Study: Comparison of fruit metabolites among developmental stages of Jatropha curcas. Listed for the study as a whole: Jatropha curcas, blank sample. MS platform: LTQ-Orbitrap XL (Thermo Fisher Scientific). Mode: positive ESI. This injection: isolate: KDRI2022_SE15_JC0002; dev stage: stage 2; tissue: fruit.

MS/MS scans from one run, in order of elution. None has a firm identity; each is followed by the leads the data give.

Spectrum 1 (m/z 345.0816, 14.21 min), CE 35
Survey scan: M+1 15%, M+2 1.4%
pk 153.0033 1.000 = C3H5O7+ loss of C11H12O3
pk 171.1283 0.040
pk 298.8423 0.024
pk 327.0674 0.341
Assignment: [M+H]+ of C14H16O10; best candidate, uncertain: Theogallin, O=C(OC1CC(O)(C(=O)O)CC(O)C1O)c1cc(O)c(O)c(O)c1. A better scan would help confirm this. Estimated probability 0.60.
Ranked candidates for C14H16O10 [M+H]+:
Theogallin, O=C(OC1CC(O)(C(=O)O)CC(O)C1O)c1cc(O)c(O)c(O)c1, p=0.60
not listed, p=0.40

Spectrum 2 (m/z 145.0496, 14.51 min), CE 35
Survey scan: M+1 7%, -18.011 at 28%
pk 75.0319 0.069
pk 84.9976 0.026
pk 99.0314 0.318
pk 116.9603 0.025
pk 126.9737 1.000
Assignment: Best ion formula, uncertain: C6H9O4+. A better scan would help confirm this. Some main peaks are unassigned, so the spectrum may be mixed.

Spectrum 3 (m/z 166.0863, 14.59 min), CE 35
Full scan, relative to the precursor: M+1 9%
pk 120.0793 1.000 = C8H10N+ loss of CH2O2
pk 121.0432 0.069
pk 149.0892 0.046
Assignment: Best ion formula, uncertain: C9H12NO2+. Estimated probability 0.89.

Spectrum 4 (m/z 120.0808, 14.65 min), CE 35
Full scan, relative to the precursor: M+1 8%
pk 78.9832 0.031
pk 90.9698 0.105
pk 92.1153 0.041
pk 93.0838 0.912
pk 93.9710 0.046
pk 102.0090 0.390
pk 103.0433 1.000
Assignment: Best ion formula, uncertain: C8H10N+. May be an in-source fragment. Some main peaks are unassigned, so the spectrum may be mixed.

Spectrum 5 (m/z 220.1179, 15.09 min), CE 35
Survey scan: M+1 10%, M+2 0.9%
pk 72.0635 0.029
pk 90.0568 0.399
pk 116.1022 0.068
pk 173.1336 0.038
pk 174.1480 0.064
pk 184.0576 0.312
pk 185.1027 0.031
pk 202.1058 1.000 = C9H16NO4+ loss of H2O
pk 203.2044 0.082
Assignment: Ion formula C9H18NO5+; adduct and structure open. A better scan would help confirm this. Estimated probability 0.91.
Ranked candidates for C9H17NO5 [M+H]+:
pantothenic acid, CC(C)(CO)C(O)C(=O)NCCC(=O)O, p=0.36
Hyacinthacine c4, CC1C(O)C(O)C2C(O)C(O)C(CO)N12, p=0.07
not listed, p=0.57

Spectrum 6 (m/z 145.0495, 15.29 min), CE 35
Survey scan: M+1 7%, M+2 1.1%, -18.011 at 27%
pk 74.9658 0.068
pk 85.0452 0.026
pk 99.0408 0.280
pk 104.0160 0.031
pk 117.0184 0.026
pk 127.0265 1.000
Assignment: Best ion formula, uncertain: C6H9O4+. Some main peaks are unassigned, so the spectrum may be mixed.

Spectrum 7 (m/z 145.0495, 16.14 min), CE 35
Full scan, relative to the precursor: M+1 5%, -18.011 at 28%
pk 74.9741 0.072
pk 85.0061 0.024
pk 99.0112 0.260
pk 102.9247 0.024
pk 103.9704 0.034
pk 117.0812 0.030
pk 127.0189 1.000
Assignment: Best ion formula, uncertain: C6H9O4+. A better scan would help confirm this. Some main peaks are unassigned, so the spectrum may be mixed.

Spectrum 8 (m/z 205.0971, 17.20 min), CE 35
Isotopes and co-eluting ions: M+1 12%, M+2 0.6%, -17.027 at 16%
pk 188.0709 1.000 = C11H10NO2+ loss of NH3
pk 189.0690 0.058
Assignment: Likely formula C11H12N2O2 ([M+H]+, ion C11H13N2O2+). Estimated probability 0.99.
Ranked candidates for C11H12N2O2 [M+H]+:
Tryptophan, NC(Cc1c[nH]c2ccccc12)C(=O)O, p=0.41
2-(1H-indol-3-ylmethylamino)acetic acid, O=C(O)CNCc1c[nH]c2ccccc12, p=0.20
not listed, p=0.39

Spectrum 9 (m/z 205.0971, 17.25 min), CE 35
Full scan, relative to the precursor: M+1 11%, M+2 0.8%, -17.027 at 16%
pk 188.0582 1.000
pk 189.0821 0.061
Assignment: Ion formula C11H13N2O2+; adduct and structure open. A better scan would help confirm this.

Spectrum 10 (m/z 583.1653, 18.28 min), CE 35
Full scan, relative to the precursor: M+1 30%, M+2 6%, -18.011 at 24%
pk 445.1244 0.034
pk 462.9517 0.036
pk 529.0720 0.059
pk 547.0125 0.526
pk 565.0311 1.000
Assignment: Best ion formula, uncertain: C26H31O15+. Another ion of the same compound would help confirm this. Some main peaks are unassigned, so the spectrum may be mixed.

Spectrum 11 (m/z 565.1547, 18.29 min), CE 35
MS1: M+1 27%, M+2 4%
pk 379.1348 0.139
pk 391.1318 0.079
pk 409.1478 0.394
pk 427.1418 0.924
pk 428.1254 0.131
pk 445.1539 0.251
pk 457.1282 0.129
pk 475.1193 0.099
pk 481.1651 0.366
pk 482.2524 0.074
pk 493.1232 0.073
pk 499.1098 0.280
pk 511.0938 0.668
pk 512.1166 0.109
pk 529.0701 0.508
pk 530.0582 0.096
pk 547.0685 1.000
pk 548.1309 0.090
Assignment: Best ion formula, uncertain: C26H29O14+. A better scan would help confirm this. Some main peaks are unassigned, so the spectrum may be mixed.

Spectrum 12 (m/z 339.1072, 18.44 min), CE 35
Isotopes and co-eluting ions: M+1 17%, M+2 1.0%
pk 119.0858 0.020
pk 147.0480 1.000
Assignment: Likely siloxane background ion. A better scan would help confirm this. Estimated probability 0.93.

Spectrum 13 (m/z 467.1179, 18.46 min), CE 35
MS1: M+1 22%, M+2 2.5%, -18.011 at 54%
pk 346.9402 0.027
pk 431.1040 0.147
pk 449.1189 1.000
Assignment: Best ion formula, uncertain: C21H23O12+. Another ion of the same compound would help confirm this. Some main peaks are unassigned, so the spectrum may be mixed.

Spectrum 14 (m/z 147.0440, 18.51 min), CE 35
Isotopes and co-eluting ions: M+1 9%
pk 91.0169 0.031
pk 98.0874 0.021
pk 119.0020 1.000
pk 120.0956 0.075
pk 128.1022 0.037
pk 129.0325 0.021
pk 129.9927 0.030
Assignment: Best ion formula, uncertain: C9H7O2+. A better scan would help confirm this. Some main peaks are unassigned, so the spectrum may be mixed.

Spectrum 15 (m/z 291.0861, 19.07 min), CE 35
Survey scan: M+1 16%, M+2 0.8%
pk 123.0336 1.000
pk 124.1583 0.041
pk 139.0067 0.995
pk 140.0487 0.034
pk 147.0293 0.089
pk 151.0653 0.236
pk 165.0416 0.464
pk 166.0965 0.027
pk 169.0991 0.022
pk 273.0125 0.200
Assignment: Best ion formula, uncertain: C15H15O6+. A better scan would help confirm this. Some main peaks are unassigned, so the spectrum may be mixed.

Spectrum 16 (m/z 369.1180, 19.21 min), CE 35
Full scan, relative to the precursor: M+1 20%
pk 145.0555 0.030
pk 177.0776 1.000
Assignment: Best ion formula, uncertain: C17H21O9+. A better scan would help confirm this. Some main peaks are unassigned, so the spectrum may be mixed.

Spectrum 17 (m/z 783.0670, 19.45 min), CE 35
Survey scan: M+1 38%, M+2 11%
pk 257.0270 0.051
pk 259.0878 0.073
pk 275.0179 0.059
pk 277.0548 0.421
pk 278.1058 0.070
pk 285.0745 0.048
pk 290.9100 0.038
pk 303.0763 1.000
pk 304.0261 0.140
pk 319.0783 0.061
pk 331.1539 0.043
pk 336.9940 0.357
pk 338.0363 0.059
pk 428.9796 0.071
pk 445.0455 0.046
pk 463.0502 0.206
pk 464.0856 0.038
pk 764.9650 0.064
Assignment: Best ion formula, uncertain: C34H23O22+. A better scan would help confirm this. Some main peaks are unassigned, so the spectrum may be mixed.

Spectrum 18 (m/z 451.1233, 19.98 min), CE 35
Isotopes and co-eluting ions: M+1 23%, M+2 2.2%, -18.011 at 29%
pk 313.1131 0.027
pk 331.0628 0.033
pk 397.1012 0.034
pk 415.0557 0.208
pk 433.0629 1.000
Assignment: Best ion formula, uncertain: C21H23O11+. A better scan would help confirm this. Some main peaks are unassigned, so the spectrum may be mixed.

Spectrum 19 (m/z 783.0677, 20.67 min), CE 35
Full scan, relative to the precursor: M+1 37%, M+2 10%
pk 235.1086 0.039
pk 257.0676 0.037
pk 259.1613 0.075
pk 275.0988 0.059
pk 277.0486 0.447 = C17H9O4+
pk 278.1356 0.062
pk 285.0707 0.060
pk 303.0425 1.000
pk 304.0594 0.113
pk 319.0682 0.089
pk 331.1714 0.042
pk 337.0762 0.353
pk 338.1489 0.037
pk 428.9397 0.064
pk 444.9633 0.048
pk 463.1108 0.207
pk 464.0645 0.047
pk 764.9671 0.067
Assignment: Best ion formula, uncertain: C34H23O22+. A better scan would help confirm this. Estimated probability 0.79.

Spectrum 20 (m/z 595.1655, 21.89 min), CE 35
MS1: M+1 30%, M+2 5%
pk 287.0756 1.000 = C12H15O8+
pk 449.0316 0.069 = C19H13O13+ loss of C8H18O2
Assignment: Best ion formula, uncertain: C27H31O15+. Estimated probability 0.72.

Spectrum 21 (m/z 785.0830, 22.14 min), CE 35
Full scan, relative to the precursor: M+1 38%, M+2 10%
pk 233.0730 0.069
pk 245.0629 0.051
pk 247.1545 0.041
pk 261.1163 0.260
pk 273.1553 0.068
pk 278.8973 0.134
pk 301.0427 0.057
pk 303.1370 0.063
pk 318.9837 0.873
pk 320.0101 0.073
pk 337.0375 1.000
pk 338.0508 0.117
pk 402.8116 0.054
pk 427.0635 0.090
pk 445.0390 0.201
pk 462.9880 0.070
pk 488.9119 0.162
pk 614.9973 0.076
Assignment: Best ion formula, uncertain: C34H25O22+. A better scan would help confirm this. Some main peaks are unassigned, so the spectrum may be mixed.

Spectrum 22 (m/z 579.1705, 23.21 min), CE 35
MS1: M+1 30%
pk 271.1168 1.000 = C13H19O6+
pk 433.0279 0.070
Assignment: Best ion formula, uncertain: C27H31O14+. A better scan would help confirm this. Estimated probability 0.88.
Ranked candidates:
Rhoifolin, CC1OC(OC2C(Oc3cc(O)c4c(=O)cc(-c5ccc(O)cc5)oc4c3)OC(CO)C(O)C2O)C(O)C(O)C1O as [M+H]+, p=0.21
pelargonidin-3-O-rutinoside, CC1OC(OCC2OC(Oc3cc4c(O)cc(O)cc4[o+]c3-c3ccc(O)cc3)C(O)C(O)C2O)C(O)C(O)C1O as [M]+, p=0.04
not listed, p=0.75

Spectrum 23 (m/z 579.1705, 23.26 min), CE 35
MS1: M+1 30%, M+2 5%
pk 271.1160 1.000 = C13H19O6+
pk 272.0894 0.091
pk 433.0050 0.083
Assignment: Best ion formula, uncertain: C27H31O14+. A better scan would help confirm this. Estimated probability 0.88.
Ranked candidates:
Rhoifolin, CC1OC(OC2C(Oc3cc(O)c4c(=O)cc(-c5ccc(O)cc5)oc4c3)OC(CO)C(O)C2O)C(O)C(O)C1O as [M+H]+, p=0.21
pelargonidin-3-O-rutinoside, CC1OC(OCC2OC(Oc3cc4c(O)cc(O)cc4[o+]c3-c3ccc(O)cc3)C(O)C(O)C2O)C(O)C(O)C1O as [M]+, p=0.04
not listed, p=0.75

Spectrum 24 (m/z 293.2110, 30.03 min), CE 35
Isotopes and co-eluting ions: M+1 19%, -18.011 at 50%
pk 257.2319 0.048
pk 275.2023 1.000 = C18H27O2+ loss of H2O
pk 276.2490 0.051
Assignment: Ion formula C18H29O3+; adduct and structure open. A better scan would help confirm this. Estimated probability 0.93.

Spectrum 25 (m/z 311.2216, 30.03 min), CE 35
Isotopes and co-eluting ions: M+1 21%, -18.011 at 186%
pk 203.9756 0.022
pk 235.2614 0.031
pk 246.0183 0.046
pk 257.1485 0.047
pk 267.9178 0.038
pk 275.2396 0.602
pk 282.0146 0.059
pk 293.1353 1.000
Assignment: Ion formula C18H31O4+; adduct and structure open. Another ion of the same compound would help confirm this. Some main peaks are unassigned, so the spectrum may be mixed.
